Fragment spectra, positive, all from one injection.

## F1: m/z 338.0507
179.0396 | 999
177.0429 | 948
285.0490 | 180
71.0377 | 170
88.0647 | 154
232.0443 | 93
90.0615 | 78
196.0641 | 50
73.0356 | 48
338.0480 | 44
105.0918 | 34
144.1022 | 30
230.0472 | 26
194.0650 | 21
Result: Candidate ion formulas, none certain: C15H16NO4S2+, score 0.56. Top candidate: [M+H]+ of C15H15NO4S2. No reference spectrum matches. RT = 0.4 min

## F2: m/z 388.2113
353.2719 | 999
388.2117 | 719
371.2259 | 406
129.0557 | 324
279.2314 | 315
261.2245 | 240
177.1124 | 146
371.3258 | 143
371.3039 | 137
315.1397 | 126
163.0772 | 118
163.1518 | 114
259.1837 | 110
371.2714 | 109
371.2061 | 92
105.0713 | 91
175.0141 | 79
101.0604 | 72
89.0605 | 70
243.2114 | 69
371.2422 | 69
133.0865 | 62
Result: By mass alone: 133.0865 C6H13O3+, 129.0557 C6H9O3+, 101.0604 C5H9O2+, 89.0605 C4H9O2+. No confident formula. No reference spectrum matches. RT = 1.0 min

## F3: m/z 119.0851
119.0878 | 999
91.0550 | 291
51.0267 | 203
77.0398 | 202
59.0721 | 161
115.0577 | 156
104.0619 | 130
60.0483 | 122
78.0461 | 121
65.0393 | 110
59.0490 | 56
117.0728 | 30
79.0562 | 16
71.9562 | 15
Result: Losses from the precursor: C2H4 to 91.0550. By mass alone: 91.0550 C7H7+, 65.0393 C5H5+. Often a marker: 91.0550 (benzyl or tropylium); isomers are possible. No confident formula. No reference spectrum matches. RT = 1.6 min

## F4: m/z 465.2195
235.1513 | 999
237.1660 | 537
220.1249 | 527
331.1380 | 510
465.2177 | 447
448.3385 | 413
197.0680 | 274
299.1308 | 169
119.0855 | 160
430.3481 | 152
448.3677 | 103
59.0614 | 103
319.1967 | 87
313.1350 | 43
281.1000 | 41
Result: By mass alone: 119.0855 C9H11+, 59.0614 C2H7N2+. No confident formula. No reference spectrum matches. RT = 2.0 min

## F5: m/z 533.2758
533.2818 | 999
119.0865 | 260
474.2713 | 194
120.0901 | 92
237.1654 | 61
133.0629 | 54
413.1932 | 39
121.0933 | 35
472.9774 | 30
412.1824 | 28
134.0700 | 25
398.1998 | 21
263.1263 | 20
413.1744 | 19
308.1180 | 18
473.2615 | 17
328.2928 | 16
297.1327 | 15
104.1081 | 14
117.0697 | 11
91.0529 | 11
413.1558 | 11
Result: By mass alone: 119.0865 C9H11+, 104.1081 C5H14NO+. No confident formula. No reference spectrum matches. RT = 2.2 min

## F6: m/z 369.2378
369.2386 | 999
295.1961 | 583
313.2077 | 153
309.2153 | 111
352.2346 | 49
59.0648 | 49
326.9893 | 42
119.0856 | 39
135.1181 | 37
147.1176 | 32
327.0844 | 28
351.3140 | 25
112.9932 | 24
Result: By mass alone: 147.1176 C11H15+, 135.1181 C10H15+, 119.0856 C9H11+. No confident formula. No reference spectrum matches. RT = 2.9 min

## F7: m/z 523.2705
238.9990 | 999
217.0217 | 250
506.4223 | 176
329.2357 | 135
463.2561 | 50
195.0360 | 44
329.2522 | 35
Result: Candidate ion formulas, none certain: C28H45O5P2+, score 0.09. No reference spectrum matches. RT = 3.3 min

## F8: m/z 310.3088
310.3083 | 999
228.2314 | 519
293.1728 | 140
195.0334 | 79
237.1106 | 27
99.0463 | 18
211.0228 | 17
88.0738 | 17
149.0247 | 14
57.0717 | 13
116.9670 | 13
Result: Candidate ion formulas, none certain: C20H40NO+, score 0.24. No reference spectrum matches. RT = 3.3 min

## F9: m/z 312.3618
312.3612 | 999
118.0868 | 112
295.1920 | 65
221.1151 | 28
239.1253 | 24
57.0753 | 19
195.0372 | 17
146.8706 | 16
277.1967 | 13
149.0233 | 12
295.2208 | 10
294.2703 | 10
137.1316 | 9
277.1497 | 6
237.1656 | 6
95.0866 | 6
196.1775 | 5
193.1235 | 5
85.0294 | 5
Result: Best ion formula, uncertain: C21H46N+. RT = 4.0 min

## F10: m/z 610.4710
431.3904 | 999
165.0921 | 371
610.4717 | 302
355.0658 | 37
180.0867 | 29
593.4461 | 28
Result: Tentatively Cc1c(C)c2c(c(C)c1OC1OC(CO)C(O)C(O)C1O)CCC(C)(CCCC(C)CCCC(C)CCCC(C)C)O2 or a related isomer (C35H60O7, [M+NH4]+). Likely class: Prenol lipids. (p = 0.68). RT = 5.1 min.
Possible structures for C35H60O7 [M+NH4]+ (probability): Cc1c(C)c2c(c(C)c1OC1OC(CO)C(O)C(O)C1O)CCC(C)(CCCC(C)CCCC(C)CCCC(C)C)O2: 0.68; Cc1c(C)c2c(c(C)c1OC1OC(C(O)CO)C(O)C1O)CCC(C)(CCCC(C)CCCC(C)CCCC(C)C)O2: 0.05; something else: 0.27
Assigned peaks: 165.0921 C10H13O2+; 431.3904 C29H51O2+; 610.4717 C35H64NO7+ (precursor)

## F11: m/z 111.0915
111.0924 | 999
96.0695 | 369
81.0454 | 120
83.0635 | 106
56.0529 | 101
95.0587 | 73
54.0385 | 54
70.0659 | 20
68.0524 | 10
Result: Composition C6H11N2+; not identified further. RT = 5.2 min

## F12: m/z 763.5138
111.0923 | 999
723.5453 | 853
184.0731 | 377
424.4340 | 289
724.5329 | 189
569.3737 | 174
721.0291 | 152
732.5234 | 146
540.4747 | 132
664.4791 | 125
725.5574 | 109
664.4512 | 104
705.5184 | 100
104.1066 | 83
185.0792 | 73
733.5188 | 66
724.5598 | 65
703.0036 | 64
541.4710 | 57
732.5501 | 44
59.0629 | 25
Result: By mass alone: 111.0923 C6H11N2+, 104.1066 C5H14NO+. No confident formula. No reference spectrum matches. RT = 5.5 min

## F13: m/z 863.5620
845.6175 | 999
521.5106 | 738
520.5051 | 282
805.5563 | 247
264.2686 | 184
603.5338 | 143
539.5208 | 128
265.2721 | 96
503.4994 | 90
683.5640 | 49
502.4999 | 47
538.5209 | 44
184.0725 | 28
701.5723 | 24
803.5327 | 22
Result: Best ion formula, uncertain: C45H84O13P+. RT = 5.9 min

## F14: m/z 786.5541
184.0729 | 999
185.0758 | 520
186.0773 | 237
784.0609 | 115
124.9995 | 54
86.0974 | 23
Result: Best ion formula, uncertain: C43H79NO9P+. RT = 6.5 min

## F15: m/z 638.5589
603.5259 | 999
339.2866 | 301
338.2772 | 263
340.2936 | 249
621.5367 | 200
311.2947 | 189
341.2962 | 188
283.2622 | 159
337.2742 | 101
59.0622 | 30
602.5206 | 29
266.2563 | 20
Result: Losses from the precursor: NH3 to 621.5367, H2O + NH3 to 603.5259. No confident formula. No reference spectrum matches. RT = 7.8 min

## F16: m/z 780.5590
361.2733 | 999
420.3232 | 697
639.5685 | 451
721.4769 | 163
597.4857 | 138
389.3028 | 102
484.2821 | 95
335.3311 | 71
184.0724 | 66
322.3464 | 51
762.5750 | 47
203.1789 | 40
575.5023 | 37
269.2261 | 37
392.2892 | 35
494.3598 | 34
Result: Best ion formula, uncertain: C44H79NO8P+. Likely class: Glycerophospholipids. (p = 0.89). RT = 8.0 min.
Possible structures for C44H78NO8P [M+H]+ (probability): CCCCCC=CCC=CCC=CCC=CCCCC(=O)OC(COC=CCCCCCCCCC(C)C)COP(=O)(O)OCCNC(=O)CCCCC: 0.10; something else: 0.90
Assigned peaks: 184.0724 C5H15NO4P+; 203.1789 C15H23+; 322.3464 C22H44N+; 335.3311 C23H43O+; 361.2733 C23H37O3+; 420.3232 C22H47NO4P+; 484.2821 C25H43NO6P+; 639.5685 C43H75O3+; 721.4769 C41H70O8P+

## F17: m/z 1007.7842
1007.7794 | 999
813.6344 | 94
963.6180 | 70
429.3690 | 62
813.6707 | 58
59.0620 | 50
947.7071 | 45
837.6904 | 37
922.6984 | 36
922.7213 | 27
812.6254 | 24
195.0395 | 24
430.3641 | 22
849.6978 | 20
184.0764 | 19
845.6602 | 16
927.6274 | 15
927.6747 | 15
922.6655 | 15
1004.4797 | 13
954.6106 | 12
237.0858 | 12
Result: Best ion formula, uncertain: C65H103N2O6+. Another ion of the same compound would help confirm this. (p = 0.66). RT = 9.8 min.
Assigned peaks: 184.0764 C12H10NO+; 195.0395 C8H7N2O4+; 237.0858 C11H13N2O4+; 429.3690 C24H49N2O4+; 837.6904 C56H89N2O3+; 849.6978 C55H93O6+; 922.6984 C60H92NO6+; 947.7071 C62H93NO6+•; 1007.7794 C65H103N2O6+ (precursor)

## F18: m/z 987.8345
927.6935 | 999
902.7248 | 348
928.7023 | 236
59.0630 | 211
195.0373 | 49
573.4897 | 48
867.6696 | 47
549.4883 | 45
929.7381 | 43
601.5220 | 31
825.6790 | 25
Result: Best ion formula, uncertain: C63H112NaO6+. RT = 10.2 min

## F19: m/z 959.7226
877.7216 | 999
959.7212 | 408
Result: Best ion formula, uncertain: C56H100N2O8P+. RT = 10.3 min

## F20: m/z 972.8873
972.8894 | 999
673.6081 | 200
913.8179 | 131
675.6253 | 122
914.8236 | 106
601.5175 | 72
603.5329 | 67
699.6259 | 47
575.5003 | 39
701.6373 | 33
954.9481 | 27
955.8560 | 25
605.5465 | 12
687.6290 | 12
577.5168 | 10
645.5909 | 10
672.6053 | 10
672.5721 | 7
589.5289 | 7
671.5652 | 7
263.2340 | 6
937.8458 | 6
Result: Best ion formula, uncertain: C62H118NO6+. Likely class: Glycerolipids. (p = 0.54). RT = 11.3 min.
Assigned peaks: 577.5168 C37H69O4+; 601.5175 C39H69O4+; 603.5329 C39H71O4+; 675.6253 C44H83O4+; 687.6290 C45H83O4+; 699.6259 C46H83O4+; 913.8179 C59H109O6+; 914.8236 C58H108NO6+; 972.8894 C62H118NO6+ (precursor)

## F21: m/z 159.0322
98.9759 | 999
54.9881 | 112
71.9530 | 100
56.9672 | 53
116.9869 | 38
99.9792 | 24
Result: Reads as inorganic or metal-containing ion. (p = 0.80). RT = 12.2 min

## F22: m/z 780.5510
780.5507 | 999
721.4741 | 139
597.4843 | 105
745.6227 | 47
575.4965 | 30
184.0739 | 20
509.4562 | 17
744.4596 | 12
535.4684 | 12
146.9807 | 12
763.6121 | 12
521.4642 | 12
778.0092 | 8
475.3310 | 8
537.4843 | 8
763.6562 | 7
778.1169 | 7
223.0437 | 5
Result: Best ion formula, uncertain: C42H80NNaO8P+. The call may need more than this one scan. (p = 0.76). RT = 12.7 min.
Assigned peaks: 475.3310 C27H49NaO3P+; 535.4684 C32H64NaO4+; 537.4843 C32H66NaO4+; 721.4741 C39H71NaO8P+; 780.5507 C42H80NNaO8P+ (precursor)

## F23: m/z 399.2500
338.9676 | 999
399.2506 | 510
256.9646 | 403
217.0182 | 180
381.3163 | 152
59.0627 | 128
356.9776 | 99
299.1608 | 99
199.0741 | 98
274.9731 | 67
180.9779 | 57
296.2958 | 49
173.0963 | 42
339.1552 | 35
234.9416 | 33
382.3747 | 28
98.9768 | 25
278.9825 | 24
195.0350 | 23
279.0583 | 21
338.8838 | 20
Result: Best ion formula, uncertain: C18H40O7P+. The call may need more than this one scan. RT = 17.5 min

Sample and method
Organism or sample type: Homo sapiens
Study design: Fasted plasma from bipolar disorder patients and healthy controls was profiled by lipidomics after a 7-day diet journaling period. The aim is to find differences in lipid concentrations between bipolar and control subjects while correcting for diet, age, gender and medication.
Method: positive mode QTOF
Material: fasted plasma
Clinical group: healthy control
Data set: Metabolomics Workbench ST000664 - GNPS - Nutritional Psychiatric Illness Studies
